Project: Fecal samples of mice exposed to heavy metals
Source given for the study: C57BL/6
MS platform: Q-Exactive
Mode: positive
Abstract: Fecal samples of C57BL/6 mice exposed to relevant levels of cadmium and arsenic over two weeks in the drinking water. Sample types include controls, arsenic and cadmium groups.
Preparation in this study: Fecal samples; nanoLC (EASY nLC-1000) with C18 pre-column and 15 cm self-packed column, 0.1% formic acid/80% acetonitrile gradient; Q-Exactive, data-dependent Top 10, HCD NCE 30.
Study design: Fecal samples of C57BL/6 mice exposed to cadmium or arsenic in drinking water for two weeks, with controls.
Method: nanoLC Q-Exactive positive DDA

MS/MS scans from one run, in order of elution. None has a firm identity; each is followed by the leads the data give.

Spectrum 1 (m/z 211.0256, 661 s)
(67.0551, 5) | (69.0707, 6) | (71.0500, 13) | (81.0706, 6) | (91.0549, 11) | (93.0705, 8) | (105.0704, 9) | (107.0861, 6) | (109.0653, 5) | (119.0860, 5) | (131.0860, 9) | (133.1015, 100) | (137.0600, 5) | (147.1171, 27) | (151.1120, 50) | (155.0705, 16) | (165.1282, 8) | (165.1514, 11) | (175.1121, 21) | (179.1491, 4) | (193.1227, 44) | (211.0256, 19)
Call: Low-mass fragments fit 91.0549 C7H7+, 71.0500 C4H7O+.

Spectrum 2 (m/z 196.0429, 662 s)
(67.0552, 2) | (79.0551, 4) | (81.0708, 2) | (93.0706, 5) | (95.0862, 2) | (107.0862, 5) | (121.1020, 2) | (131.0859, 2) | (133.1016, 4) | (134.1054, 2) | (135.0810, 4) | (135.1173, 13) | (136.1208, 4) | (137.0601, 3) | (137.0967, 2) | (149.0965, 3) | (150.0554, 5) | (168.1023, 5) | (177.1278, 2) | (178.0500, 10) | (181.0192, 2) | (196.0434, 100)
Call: Low-mass fragments fit 93.0706 C7H9+, 81.0708 C6H9+, 79.0551 C6H7+, 67.0552 C5H7+.

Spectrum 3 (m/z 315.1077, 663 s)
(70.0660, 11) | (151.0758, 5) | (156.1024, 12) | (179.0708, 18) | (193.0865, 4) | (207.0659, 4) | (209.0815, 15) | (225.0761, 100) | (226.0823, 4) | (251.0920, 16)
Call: Mass differences fit CH2O2 + H2O to 251.0920. Low-mass fragments fit 70.0660 C4H8N+.

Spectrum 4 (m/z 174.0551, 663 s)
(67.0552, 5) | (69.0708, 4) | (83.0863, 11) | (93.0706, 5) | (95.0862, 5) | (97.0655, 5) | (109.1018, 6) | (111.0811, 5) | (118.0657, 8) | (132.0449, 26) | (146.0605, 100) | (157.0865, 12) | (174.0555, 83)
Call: The ion is C10H8NO2+. Likely class: Indoles and derivatives. This scan alone may not settle the call.
Candidates, with the chance of each: (2-oxo-2,3-dihydro-1H-indol-3-yl)acetic acid, O=C(O)CC1C(O)=Nc2ccccc21 as [M+H-H2O]+, p=45%; 1,8b-dihydrofuro[2,3-b]indol-2-one, O=C1CC2C(=Nc3ccccc32)O1 as [M+H]+, p=3%; not listed, p=52%
Peaks: 118.0657 = C8H8N+ (loss of C2O2); 132.0449 = C8H6NO+ (loss of C2H2O); 146.0605 = C9H8NO+ (loss of CO); 174.0555 = C10H8NO2+ (precursor)

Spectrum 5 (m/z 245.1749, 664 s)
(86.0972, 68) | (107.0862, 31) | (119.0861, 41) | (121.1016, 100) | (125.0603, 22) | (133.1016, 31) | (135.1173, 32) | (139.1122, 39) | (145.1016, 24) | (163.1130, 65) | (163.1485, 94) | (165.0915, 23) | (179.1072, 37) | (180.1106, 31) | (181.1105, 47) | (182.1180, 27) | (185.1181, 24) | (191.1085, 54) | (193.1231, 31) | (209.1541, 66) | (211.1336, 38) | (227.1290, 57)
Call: Mass differences fit 2 H2O to 209.1541. Low-mass fragments fit 86.0972 C5H12N+. Possible markers: 86.0972 (leucine or isoleucine immonium).

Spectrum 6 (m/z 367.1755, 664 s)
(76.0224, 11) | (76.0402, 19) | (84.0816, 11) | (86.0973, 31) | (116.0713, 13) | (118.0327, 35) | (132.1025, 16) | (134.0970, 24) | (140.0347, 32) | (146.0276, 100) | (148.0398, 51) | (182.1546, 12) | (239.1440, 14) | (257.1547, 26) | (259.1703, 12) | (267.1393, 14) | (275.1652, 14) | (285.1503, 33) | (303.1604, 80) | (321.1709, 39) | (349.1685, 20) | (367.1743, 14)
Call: Mass differences fit CH2O2 to 321.1709, CH2O2 + H2O to 303.1604. Low-mass fragments fit 140.0347 C6H6NO3+, 134.0970 C9H12N+, 132.1025 C6H14NO2+, 116.0713 C5H10NO2+, 86.0973 C5H12N+, 84.0816 C5H10N+, 76.0402 C2H6NO2+. Possible markers: 86.0973 (leucine or isoleucine immonium).

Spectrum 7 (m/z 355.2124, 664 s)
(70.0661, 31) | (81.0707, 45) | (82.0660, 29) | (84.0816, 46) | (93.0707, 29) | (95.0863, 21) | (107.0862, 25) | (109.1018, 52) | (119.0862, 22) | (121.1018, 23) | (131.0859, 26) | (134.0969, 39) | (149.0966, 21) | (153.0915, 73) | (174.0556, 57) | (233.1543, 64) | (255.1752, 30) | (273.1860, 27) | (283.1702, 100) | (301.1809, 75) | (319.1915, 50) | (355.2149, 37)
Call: Mass differences fit 2 H2O to 319.1915, 3 H2O to 301.1809. Low-mass fragments fit 134.0969 C9H12N+, 131.0859 C10H11+, 121.1018 C9H13+, 119.0862 C9H11+, 109.1018 C8H13+, 107.0862 C8H11+, 95.0863 C7H11+, 93.0707 C7H9+, 84.0816 C5H10N+, 82.0660 C5H8N+, 81.0707 C6H9+, 70.0661 C4H8N+. Possible markers: 84.0816 (lysine or pipecolate immonium), 70.0661 (proline immonium).

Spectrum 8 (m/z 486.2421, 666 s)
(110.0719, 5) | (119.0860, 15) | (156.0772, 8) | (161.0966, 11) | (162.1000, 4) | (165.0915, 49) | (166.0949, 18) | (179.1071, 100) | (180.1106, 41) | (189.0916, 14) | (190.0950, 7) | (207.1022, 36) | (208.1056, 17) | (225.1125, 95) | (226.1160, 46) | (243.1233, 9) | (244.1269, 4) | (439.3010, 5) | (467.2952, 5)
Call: Low-mass fragments fit 156.0772 C6H10N3O2+, 119.0860 C9H11+, 110.0719 C5H8N3+.

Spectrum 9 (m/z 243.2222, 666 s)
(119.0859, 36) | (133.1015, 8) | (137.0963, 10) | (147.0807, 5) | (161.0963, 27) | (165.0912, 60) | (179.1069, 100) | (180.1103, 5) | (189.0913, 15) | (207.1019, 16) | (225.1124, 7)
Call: Unknown.

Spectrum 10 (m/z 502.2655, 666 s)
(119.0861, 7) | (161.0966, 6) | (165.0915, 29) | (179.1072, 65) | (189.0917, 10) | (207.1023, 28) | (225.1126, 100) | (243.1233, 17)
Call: Best ion formula, uncertain: C24H40NO10+. Another ion of the same compound would help confirm this.
Peaks: 119.0861 = C9H11+; 161.0966 = C11H13O+; 165.0915 = C10H13O2+; 179.1072 = C11H15O2+; 189.0917 = C12H13O2+; 207.1023 = C12H15O3+; 225.1126 = C12H17O4+; 243.1233 = C12H19O5+

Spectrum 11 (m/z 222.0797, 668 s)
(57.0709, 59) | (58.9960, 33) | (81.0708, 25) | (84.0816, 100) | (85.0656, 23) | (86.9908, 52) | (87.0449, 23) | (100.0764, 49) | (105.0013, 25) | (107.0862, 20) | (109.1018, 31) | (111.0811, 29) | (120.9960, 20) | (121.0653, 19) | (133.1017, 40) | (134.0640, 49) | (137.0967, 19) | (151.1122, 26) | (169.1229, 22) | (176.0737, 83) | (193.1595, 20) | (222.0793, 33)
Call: C8H16NO4S+; most likely C8H15NO4S as [M+H]+. No structure assigned.
Peaks: 57.0709 = C4H9+; 58.9960 = C2H3S+; 81.0708 = C6H9+; 84.0816 = C5H10N+; 85.0656 = C5H9O+; 86.9908 = C3H3OS+; 87.0449 = C4H7O2+; 100.0764 = C5H10NO+; 105.0013 = C3H5O2S+; 107.0862 = C8H11+; 109.1018 = C8H13+; 111.0811 = C7H11O+; 120.9960 = C3H5O3S+; 121.0653 = C8H9O+; 134.0640 = C5H12NOS+ (loss of C3H4O3); 222.0793 = C8H16NO4S+ (precursor)

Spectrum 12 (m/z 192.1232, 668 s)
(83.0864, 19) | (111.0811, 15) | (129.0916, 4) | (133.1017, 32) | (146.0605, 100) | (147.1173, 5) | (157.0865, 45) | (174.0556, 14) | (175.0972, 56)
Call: The ion is C8H18NO4+. Some main peaks are unassigned, so the spectrum may be mixed.

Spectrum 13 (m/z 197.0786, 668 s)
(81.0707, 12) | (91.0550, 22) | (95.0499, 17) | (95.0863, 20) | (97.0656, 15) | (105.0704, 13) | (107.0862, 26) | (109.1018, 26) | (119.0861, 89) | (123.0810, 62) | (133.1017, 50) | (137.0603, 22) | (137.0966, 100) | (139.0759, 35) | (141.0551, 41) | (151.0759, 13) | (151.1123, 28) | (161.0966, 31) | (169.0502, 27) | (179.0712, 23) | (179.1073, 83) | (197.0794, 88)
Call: Best ion formula, uncertain: C8H14NaO4+.

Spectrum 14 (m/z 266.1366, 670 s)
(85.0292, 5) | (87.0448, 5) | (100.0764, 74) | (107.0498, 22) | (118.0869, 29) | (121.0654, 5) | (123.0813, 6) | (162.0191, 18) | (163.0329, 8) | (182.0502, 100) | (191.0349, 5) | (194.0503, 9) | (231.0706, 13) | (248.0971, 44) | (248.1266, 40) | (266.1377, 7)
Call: Mass differences fit H2O to 248.1266. Low-mass fragments fit 123.0813 C8H11O+, 118.0869 C5H12NO2+, 100.0764 C5H10NO+, 85.0292 C4H5O2+.

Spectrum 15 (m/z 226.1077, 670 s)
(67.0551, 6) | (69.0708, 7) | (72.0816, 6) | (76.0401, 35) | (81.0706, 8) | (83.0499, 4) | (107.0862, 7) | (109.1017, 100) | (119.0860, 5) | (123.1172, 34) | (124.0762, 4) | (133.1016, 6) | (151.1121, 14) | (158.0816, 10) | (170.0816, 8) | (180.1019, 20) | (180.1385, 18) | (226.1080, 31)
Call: Best ion formula, uncertain: C11H16NO4+.
Peaks: 67.0551 = C5H7+; 69.0708 = C5H9+; 72.0816 = C4H10N+; 76.0401 = C2H6NO2+; 81.0706 = C6H9+; 83.0499 = C5H7O+; 107.0862 = C8H11+; 109.1017 = C8H13+; 119.0860 = C9H11+; 123.1172 = C9H15+; 124.0762 = C7H10NO+; 133.1016 = C10H13+ (loss of CH3NO4); 151.1121 = C10H15O+ (loss of CHNO3); 158.0816 = C7H12NO3+ (loss of C4H4O); 170.0816 = C8H12NO3+ (loss of C3H4O); 180.1019 = C10H14NO2+ (loss of CH2O2); 226.1080 = C11H16NO4+ (precursor)

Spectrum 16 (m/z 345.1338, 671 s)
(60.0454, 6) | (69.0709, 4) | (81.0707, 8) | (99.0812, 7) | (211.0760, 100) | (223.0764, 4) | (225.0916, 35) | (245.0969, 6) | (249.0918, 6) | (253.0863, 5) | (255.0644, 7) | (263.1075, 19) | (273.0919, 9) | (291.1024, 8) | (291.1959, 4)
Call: C19H21O6+; most likely C19H20O6 as [M+H]+. No structure assigned.
Candidates for C19H20O6 [M+H]+, with the chance of each: carpinontriol B, O=C1CCc2ccc(O)c(c2)-c2cc(ccc2O)CC(O)C(O)C1O, p=9%; O=C1CC(O)Cc2ccc(O)c(c2)-c2cc(ccc2O)CC(O)C1O, p=5%; Carpinontriol A, O=C1CC(O)C(O)Cc2ccc(O)c(c2)-c2cc(ccc2O)CC1O, p=4%; not listed, p=82%
Peaks: 69.0709 = C5H9+; 81.0707 = C6H9+; 99.0812 = C6H11O+; 211.0760 = C14H11O2+; 223.0764 = C15H11O2+; 225.0916 = C15H13O2+; 245.0969 = C18H13O+; 249.0918 = C17H13O2+ (loss of C2H8O4); 253.0863 = C16H13O3+ (loss of C3H8O3); 263.1075 = C18H15O2+ (loss of CH6O4); 273.0919 = C19H13O2+ (loss of H8O4); 291.1024 = C19H15O3+ (loss of 3 H2O)

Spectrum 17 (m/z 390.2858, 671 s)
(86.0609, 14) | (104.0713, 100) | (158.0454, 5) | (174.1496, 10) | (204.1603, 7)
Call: Best ion formula, uncertain: C20H40NO6+. This spectrum alone may not be enough to confirm it.
Peaks: 158.0454 = C6H8NO4+; 174.1496 = C9H20NO2+; 204.1603 = C10H22NO3+

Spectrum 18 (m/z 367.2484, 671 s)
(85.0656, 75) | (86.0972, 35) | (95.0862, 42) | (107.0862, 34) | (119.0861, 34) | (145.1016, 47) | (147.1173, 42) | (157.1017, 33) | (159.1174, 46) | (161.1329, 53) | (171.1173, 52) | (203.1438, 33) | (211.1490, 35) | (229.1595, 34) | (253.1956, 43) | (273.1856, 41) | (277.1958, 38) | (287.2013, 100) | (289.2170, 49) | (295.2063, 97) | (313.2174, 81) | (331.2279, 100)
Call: Mass differences fit 2 H2O to 331.2279, 3 H2O to 313.2174. Low-mass fragments fit 161.1329 C12H17+, 159.1174 C12H15+, 157.1017 C12H13+, 147.1173 C11H15+, 145.1016 C11H13+, 119.0861 C9H11+, 107.0862 C8H11+, 95.0862 C7H11+, 86.0972 C5H12N+, 85.0656 C5H9O+. Possible markers: 86.0972 (leucine or isoleucine immonium).

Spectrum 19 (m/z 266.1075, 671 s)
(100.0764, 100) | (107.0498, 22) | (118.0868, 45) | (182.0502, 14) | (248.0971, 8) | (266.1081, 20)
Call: Best ion formula, uncertain: C11H16N5OS+. This spectrum alone may not be enough to confirm it.
Candidates for C11H15N5OS [M+H]+, with the chance of each: CSc1nc(NCC=C(C)CO)c2[nH]cnc2n1, p=44%; not listed, p=56%
Peaks: 100.0764 = C5H10NO+; 107.0498 = C7H7O+; 182.0502 = C6H8N5S+ (loss of C5H8O); 248.0971 = C11H14N5S+ (loss of H2O); 266.1081 = C11H16N5OS+ (precursor)

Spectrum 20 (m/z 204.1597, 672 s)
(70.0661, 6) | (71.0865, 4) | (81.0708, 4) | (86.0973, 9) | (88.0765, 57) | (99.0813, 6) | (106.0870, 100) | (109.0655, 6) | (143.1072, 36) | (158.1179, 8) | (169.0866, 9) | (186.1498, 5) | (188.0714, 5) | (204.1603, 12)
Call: Likely N,N-bis(2-hydroxyethyl)hexanamide, CCCCCC(=O)N(CCO)CCO (C10H21NO3, [M+H]+).
Candidates for C10H21NO3 [M+H]+, with the chance of each: N,N-bis(2-hydroxyethyl)hexanamide, CCCCCC(=O)N(CCO)CCO, p=74%; not listed, p=26%
Peaks: 70.0661 = C4H8N+; 71.0865 = C5H11+ from *CCCCC; 81.0708 = C6H9+; 86.0973 = C5H12N+; 88.0765 = C4H10NO+; 99.0813 = C6H11O+ from *C(=O)CCCCC; 106.0870 = C4H12NO2+ from *N(CCO)CCO; 109.0655 = C7H9O+ (loss of C3H13NO2); 143.1072 = C8H15O2+ (loss of C2H7NO); 158.1179 = C8H16NO2+ (loss of C2H6O); 186.1498 = C10H20NO2+ (loss of H2O); 204.1603 = C10H22NO3+ (precursor)

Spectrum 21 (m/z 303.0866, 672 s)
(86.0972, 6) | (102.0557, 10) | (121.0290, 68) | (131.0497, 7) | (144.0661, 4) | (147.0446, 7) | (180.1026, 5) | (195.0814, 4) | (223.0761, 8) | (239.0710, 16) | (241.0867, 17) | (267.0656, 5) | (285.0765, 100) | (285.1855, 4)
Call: C16H15O6+; most likely C16H14O6 as [M+H]+. No structure assigned.
Peaks: 121.0290 = C7H5O2+; 131.0497 = C9H7O+; 147.0446 = C9H7O2+; 195.0814 = C14H11O+; 223.0761 = C15H11O2+ (loss of CH4O4); 239.0710 = C15H11O3+ (loss of CH2O2 + H2O); 241.0867 = C15H13O3+ (loss of CH2O3); 267.0656 = C16H11O4+ (loss of 2 H2O); 285.0765 = C16H13O5+ (loss of H2O)

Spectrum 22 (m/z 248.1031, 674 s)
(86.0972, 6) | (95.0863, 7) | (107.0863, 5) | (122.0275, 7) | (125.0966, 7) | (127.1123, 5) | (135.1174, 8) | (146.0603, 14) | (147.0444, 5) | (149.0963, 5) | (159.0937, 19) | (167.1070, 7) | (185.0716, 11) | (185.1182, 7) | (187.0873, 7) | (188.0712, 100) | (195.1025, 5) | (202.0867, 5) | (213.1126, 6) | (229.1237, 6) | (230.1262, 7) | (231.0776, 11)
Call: [M+H]+ of C12H13N3O3; best candidate, uncertain: 2-(carbamoylamino)-3-(1H-indol-3-yl)propanoic acid, NC(=O)NC(Cc1c[nH]c2ccccc12)C(=O)O.
Candidates for C12H13N3O3 [M+H]+, with the chance of each: 2-(carbamoylamino)-3-(1H-indol-3-yl)propanoic acid, NC(=O)NC(Cc1c[nH]c2ccccc12)C(=O)O, p=52%; not listed, p=48%
Peaks: 95.0863 = C7H11+; 107.0863 = C8H11+; 146.0603 = C9H8NO+; 147.0444 = C9H7O2+; 149.0963 = C10H13O+ (loss of C2HN3O2); 185.0716 = C11H9N2O+ (loss of CH5NO2); 187.0873 = C11H11N2O+ (loss of CH3NO2); 188.0712 = C11H10NO2+ (loss of CH4N2O); 231.0776 = C12H11N2O3+ (loss of NH3)
